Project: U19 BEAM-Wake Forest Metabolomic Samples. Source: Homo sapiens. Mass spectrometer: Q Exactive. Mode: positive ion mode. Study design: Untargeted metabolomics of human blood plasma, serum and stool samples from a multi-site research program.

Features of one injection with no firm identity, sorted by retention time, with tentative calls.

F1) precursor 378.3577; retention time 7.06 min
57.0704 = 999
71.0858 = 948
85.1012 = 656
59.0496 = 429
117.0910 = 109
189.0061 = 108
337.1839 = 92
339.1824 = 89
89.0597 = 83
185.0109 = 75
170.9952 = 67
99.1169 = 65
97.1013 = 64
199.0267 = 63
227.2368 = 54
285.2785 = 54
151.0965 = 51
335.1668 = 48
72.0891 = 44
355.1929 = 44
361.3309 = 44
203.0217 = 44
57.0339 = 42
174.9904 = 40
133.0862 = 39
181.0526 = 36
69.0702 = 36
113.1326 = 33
Tentatively 1-[1-(1-dodecoxypropan-2-yloxy)propan-2-yloxy]propan-2-ol, CCCCCCCCCCCCOCC(C)OCC(C)OCC(C)O or a related isomer (C21H44O4, [M+NH4]+). Class: Organooxygen compounds.
Ranked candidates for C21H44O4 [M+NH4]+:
1-[1-(1-dodecoxypropan-2-yloxy)propan-2-yloxy]propan-2-ol, CCCCCCCCCCCCOCC(C)OCC(C)OCC(C)O, p=67%
2-[2-(2-dodecoxypropoxy)propoxy]propan-1-ol, CCCCCCCCCCCCOC(C)COC(C)COC(C)CO, p=8%
not listed, p=25%
Annotated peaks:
361.3309: C21H45O4+
285.2785: C18H37O2+
151.0965: C6H15O4+
117.0910: C6H13O2+
99.1169: C7H15+
97.1013: C7H13+
85.1012: C6H13+
71.0858: C5H11+
59.0496: C3H7O+
57.0704: C4H9+
57.0339: C3H5O+

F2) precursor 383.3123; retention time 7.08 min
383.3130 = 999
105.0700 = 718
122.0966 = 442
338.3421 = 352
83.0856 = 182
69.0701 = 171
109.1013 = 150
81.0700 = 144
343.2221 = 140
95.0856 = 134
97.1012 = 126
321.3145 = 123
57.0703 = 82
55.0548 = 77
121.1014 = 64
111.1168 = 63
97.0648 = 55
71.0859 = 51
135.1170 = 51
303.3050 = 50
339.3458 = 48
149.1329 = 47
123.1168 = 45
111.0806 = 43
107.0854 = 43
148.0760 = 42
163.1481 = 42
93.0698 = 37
Ion formula probably C21H44NaO4+. This ion alone may not settle the call.
Annotated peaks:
383.3130: C21H44NaO4+ (precursor)
163.1481: C12H19+
149.1329: C11H17+
135.1170: C10H15+
123.1168: C9H15+
121.1014: C9H13+
111.1168: C8H15+
111.0806: C7H11O+
109.1013: C8H13+
107.0854: C8H11+
105.0700: C8H9+
97.1012: C7H13+
97.0648: C6H9O+
95.0856: C7H11+
93.0698: C7H9+
83.0856: C6H11+
81.0700: C6H9+
71.0859: C5H11+
69.0701: C5H9+
57.0703: C4H9+
55.0548: C4H7+

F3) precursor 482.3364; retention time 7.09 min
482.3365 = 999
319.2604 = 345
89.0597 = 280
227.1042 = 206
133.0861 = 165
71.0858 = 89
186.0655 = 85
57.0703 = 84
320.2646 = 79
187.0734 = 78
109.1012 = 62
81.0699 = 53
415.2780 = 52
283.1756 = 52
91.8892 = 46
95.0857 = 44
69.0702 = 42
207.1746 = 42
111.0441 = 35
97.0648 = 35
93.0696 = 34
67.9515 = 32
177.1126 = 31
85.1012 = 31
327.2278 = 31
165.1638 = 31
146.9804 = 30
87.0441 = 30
Fragments with one fitting formula: 165.1638 C12H21+, 133.0861 C6H13O3+, 111.0441 C6H7O2+, 109.1012 C8H13+, 97.0648 C6H9O+, 95.0857 C7H11+, 93.0696 C7H9+, 89.0597 C4H9O2+, 87.0441 C4H7O2+, 85.1012 C6H13+, 81.0699 C6H9+, 71.0858 C5H11+, 69.0702 C5H9+, 57.0703 C4H9+. Commonly read as 133.0861 (polyethylene glycol unit), 89.0597 (polyethylene glycol unit), though other structures fit. No confident formula. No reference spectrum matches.

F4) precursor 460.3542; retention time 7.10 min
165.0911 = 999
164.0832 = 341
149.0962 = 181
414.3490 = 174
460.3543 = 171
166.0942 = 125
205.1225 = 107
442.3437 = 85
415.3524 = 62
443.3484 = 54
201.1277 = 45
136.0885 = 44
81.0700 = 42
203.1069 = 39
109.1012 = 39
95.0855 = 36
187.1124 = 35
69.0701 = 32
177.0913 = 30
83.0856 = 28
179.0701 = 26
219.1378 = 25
Precursor loses CH2O2 to 414.3490. Candidate ion formulas, none certain: C27H46N3O3+, score 0.57; C25H51NO4P+, score 0.42. Top candidate: [M+H]+ of C27H45N3O3. If C27H46N3O3+: fragments: 442.3437 C27H44N3O2+, 414.3490 C26H44N3O+, 205.1225 C13H17O2+, 201.1277 C14H17O+, 165.0911 C10H13O2+, 149.0962 C10H13O+, 81.0700 C6H9+. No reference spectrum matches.

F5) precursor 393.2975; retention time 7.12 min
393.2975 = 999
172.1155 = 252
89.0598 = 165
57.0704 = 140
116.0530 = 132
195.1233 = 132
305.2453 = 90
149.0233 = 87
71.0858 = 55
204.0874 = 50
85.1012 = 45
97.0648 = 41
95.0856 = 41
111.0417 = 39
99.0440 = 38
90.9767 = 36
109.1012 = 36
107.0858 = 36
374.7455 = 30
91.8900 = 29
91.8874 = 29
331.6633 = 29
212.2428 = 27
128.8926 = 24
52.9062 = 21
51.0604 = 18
Ion formula probably C22H42NaO4+. This scan alone may not settle the call.

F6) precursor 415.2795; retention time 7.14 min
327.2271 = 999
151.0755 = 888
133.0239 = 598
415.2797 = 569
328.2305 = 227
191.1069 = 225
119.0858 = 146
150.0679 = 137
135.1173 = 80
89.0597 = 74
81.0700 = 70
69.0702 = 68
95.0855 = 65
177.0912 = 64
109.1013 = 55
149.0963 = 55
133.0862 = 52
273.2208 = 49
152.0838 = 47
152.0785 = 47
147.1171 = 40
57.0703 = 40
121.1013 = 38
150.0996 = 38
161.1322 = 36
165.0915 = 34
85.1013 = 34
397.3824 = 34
Fragments with one fitting formula: 151.0755 C9H11O2+, 149.0963 C10H13O+, 135.1173 C10H15+, 133.0862 C6H13O3+, 119.0858 C9H11+, 109.1013 C8H13+, 95.0855 C7H11+, 89.0597 C4H9O2+, 81.0700 C6H9+, 69.0702 C5H9+. No confident formula. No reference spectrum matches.

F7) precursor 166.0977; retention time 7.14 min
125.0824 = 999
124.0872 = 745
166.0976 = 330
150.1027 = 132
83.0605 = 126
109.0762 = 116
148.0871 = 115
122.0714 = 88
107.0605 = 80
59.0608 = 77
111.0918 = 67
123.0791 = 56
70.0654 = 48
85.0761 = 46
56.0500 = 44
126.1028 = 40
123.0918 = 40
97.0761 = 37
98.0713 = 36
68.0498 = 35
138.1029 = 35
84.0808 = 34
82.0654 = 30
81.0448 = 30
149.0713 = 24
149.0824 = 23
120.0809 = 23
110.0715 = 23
Ion formula C8H12N3O+; adduct and structure open. This scan alone may not settle the call.

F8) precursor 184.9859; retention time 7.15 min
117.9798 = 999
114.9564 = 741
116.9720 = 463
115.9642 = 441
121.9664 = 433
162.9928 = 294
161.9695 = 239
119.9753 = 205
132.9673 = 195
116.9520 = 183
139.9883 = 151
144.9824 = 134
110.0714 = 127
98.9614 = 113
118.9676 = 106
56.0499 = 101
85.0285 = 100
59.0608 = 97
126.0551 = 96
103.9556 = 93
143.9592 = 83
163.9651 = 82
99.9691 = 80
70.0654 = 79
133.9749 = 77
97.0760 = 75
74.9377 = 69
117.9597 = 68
Likely inorganic or metal-containing ion. This scan alone may not settle the call.

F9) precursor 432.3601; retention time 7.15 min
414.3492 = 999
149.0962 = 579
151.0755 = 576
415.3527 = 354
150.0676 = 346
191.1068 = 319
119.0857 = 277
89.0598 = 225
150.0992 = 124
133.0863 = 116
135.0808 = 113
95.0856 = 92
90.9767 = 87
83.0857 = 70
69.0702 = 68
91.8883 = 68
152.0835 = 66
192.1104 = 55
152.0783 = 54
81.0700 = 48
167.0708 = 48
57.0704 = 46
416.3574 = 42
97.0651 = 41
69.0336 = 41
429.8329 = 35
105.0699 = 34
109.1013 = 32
Precursor loses H2O to 414.3492. Fragments with one fitting formula: 151.0755 C9H11O2+, 149.0962 C10H13O+, 135.0808 C9H11O+, 133.0863 C6H13O3+, 119.0857 C9H11+, 95.0856 C7H11+, 89.0598 C4H9O2+, 83.0857 C6H11+, 69.0702 C5H9+. Commonly read as 89.0598 (polyethylene glycol unit), though other structures fit. No confident formula. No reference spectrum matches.

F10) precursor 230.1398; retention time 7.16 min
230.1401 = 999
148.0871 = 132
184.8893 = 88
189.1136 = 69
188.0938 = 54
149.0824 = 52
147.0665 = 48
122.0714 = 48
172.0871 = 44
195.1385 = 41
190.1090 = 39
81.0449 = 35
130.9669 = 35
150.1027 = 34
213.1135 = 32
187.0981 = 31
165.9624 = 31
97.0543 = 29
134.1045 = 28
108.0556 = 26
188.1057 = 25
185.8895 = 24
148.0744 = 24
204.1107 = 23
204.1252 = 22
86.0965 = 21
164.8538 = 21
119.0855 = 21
Ion formula probably C12H16N5+.
Annotated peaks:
230.1401: C12H16N5+ (precursor)
213.1135: C12H13N4+
204.1252: C10H14N5+
190.1090: C9H12N5+
189.1136: C10H13N4+
188.1057: C10H12N4+•
188.0938: C9H10N5+
187.0981: C10H11N4+
172.0871: C10H10N3+
150.1027: C8H12N3+
149.0824: C7H9N4+
148.0871: C8H10N3+
148.0744: C7H8N4+•
147.0665: C7H7N4+
122.0714: C6H8N3+
119.0855: C9H11+
108.0556: C5H6N3+
86.0965: C5H12N+
81.0449: C4H5N2+

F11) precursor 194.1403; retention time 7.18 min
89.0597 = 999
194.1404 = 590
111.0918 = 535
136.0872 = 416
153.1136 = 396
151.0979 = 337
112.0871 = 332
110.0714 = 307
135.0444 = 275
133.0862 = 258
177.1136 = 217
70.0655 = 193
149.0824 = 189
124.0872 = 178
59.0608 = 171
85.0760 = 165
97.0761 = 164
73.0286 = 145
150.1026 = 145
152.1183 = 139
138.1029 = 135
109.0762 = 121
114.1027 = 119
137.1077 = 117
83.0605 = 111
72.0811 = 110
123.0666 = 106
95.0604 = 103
Ion formula C9H16N5+; adduct and structure open. This scan alone may not settle the call.
Annotated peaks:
194.1404: C9H16N5+ (precursor)
153.1136: C7H13N4+
152.1183: C8H14N3+
151.0979: C7H11N4+
150.1026: C8H12N3+
149.0824: C7H9N4+
138.1029: C7H12N3+
137.1077: C8H13N2+
136.0872: C7H10N3+
124.0872: C6H10N3+
123.0666: C5H7N4+
114.1027: C5H12N3+
112.0871: C5H10N3+
111.0918: C6H11N2+
110.0714: C5H8N3+
109.0762: C6H9N2+
97.0761: C5H9N2+
95.0604: C5H7N2+
85.0760: C4H9N2+
83.0605: C4H7N2+
72.0811: C4H10N+
70.0655: C4H8N+
59.0608: C2H7N2+

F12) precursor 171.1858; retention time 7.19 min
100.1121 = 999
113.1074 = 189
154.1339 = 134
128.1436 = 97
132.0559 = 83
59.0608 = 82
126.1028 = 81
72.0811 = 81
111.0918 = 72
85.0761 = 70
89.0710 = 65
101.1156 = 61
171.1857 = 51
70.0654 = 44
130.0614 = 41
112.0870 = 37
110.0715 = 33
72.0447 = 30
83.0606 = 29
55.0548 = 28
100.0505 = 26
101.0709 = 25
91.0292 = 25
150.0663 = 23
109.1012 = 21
Ion C10H23N2+, likely [M+H]+ of C10H22N2; structure open.
Annotated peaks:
171.1857: C10H23N2+ (precursor)
128.1436: C8H18N+
113.1074: C6H13N2+
100.1121: C6H14N+
85.0761: C4H9N2+
72.0811: C4H10N+
70.0654: C4H8N+
59.0608: C2H7N2+

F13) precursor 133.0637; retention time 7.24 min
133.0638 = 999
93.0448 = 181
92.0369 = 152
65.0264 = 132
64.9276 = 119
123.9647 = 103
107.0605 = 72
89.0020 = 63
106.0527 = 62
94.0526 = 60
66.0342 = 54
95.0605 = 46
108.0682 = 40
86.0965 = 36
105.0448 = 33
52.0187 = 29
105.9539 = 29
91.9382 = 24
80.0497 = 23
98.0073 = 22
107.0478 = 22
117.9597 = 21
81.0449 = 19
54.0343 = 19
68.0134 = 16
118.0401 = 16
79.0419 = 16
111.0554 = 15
Precursor loses HCN to 106.0527. Fragments with one fitting formula: 118.0401 C6H4N3+, 105.0448 C6H5N2+, 93.0448 C5H5N2+, 86.0965 C5H12N+, 66.0342 C4H4N+. Commonly read as 86.0965 (leucine or isoleucine immonium), though other structures fit. No confident formula. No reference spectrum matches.

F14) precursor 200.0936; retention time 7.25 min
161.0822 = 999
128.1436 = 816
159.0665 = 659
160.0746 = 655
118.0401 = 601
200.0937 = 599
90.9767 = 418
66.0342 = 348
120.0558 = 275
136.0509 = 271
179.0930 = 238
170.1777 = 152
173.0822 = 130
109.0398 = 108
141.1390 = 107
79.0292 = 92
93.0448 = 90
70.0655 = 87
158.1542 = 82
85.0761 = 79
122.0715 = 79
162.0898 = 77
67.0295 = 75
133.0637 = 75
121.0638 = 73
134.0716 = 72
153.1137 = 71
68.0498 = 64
Ion formula probably C10H10N5+. This scan alone may not settle the call.
Annotated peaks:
200.0937: C10H10N5+ (precursor)
173.0822: C9H9N4+
161.0822: C8H9N4+
160.0746: C8H8N4+•
159.0665: C8H7N4+
134.0716: C7H8N3+
122.0715: C6H8N3+
120.0558: C6H6N3+
118.0401: C6H4N3+
93.0448: C5H5N2+
79.0292: C4H3N2+
68.0498: C4H6N+
67.0295: C3H3N2+
66.0342: C4H4N+

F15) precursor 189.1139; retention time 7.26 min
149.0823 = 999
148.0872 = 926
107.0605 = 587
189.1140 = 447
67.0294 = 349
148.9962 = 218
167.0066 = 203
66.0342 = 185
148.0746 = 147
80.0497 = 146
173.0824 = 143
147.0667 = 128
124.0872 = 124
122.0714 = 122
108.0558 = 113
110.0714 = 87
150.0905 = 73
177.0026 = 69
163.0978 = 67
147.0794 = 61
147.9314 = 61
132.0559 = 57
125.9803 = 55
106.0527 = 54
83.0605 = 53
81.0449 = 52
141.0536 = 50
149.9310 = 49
Ion formula probably C10H13N4+.
Annotated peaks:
189.1140: C10H13N4+ (precursor)
173.0824: C9H9N4+
163.0978: C8H11N4+
149.0823: C7H9N4+
148.0872: C8H10N3+
148.0746: C7H8N4+•
147.0667: C7H7N4+
132.0559: C7H6N3+
124.0872: C6H10N3+
122.0714: C6H8N3+
110.0714: C5H8N3+
108.0558: C5H6N3+
107.0605: C6H7N2+
83.0605: C4H7N2+
81.0449: C4H5N2+
80.0497: C5H6N+
67.0294: C3H3N2+
66.0342: C4H4N+

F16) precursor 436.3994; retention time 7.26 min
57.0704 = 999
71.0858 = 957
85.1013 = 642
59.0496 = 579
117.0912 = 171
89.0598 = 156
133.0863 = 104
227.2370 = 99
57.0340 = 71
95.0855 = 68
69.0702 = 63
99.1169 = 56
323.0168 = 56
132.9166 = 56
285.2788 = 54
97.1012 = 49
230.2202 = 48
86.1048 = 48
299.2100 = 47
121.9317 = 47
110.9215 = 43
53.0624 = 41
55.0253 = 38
Tentatively CCCCCCCCCCCCOCC(C)OCC(C)OCC(C)OCC(C)O or a related isomer (C24H50O5, [M+NH4]+). Class: Organooxygen compounds.
Ranked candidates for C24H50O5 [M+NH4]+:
CCCCCCCCCCCCOCC(C)OCC(C)OCC(C)OCC(C)O, p=56%
2-[2-[2-(2-dodecoxypropoxy)propoxy]propoxy]propan-1-ol, CCCCCCCCCCCCOC(C)COC(C)COC(C)COC(C)CO, p=21%
not listed, p=23%
Annotated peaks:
227.2370: C15H31O+
117.0912: C6H13O2+
99.1169: C7H15+
97.1012: C7H13+
95.0855: C7H11+
85.1013: C6H13+
71.0858: C5H11+
69.0702: C5H9+
59.0496: C3H7O+
57.0704: C4H9+
57.0340: C3H5O+

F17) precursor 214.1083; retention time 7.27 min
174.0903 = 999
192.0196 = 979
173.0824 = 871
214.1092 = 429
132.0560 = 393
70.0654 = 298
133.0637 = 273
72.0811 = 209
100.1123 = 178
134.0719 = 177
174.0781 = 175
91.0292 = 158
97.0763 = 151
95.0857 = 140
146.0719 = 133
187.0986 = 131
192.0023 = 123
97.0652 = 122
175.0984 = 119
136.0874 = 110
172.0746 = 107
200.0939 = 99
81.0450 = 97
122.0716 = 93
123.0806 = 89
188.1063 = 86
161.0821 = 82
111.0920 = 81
Ion formula C11H12N5+; adduct and structure open. This scan alone may not settle the call.
Annotated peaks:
214.1092: C11H12N5+ (precursor)
200.0939: C10H10N5+
187.0986: C10H11N4+
175.0984: C9H11N4+
174.0903: C9H10N4+•
174.0781: C8H8N5+
173.0824: C9H9N4+
172.0746: C9H8N4+•
161.0821: C8H9N4+
146.0719: C8H8N3+
136.0874: C7H10N3+
134.0719: C7H8N3+
133.0637: C7H7N3+•
132.0560: C7H6N3+
122.0716: C6H8N3+
97.0763: C5H9N2+
91.0292: C5H3N2+
81.0450: C4H5N2+
70.0654: C4H8N+

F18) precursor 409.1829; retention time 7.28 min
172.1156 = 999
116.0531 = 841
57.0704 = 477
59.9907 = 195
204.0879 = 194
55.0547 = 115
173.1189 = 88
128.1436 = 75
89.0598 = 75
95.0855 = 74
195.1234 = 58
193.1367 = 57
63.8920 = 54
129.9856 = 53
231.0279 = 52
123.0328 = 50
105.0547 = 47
Fragments with one fitting formula: 128.1436 C8H18N+, 95.0855 C7H11+, 89.0598 C4H9O2+, 57.0704 C4H9+, 55.0547 C4H7+. No confident formula. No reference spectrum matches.

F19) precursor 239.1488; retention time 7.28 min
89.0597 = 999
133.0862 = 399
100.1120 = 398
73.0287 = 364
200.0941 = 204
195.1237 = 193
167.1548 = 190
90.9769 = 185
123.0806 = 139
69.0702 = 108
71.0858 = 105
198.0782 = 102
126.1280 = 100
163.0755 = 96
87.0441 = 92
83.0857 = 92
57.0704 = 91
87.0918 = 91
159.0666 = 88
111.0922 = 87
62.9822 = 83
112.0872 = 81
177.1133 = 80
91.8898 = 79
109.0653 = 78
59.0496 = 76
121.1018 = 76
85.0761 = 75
Ion C10H23O6+, likely [M+H]+ of C10H22O6; structure open.
Ranked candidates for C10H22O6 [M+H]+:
pentaethylene glycol, OCCOCCOCCOCCOCCO, p=43%
not listed, p=57%
Annotated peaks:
195.1237: C8H19O5+
177.1133: C8H17O4+
133.0862: C6H13O3+
123.0806: C8H11O+
121.1018: C9H13+
109.0653: C7H9O+
89.0597: C4H9O2+
87.0441: C4H7O2+
83.0857: C6H11+
73.0287: C3H5O2+
71.0858: C5H11+
69.0702: C5H9+
59.0496: C3H7O+
57.0704: C4H9+
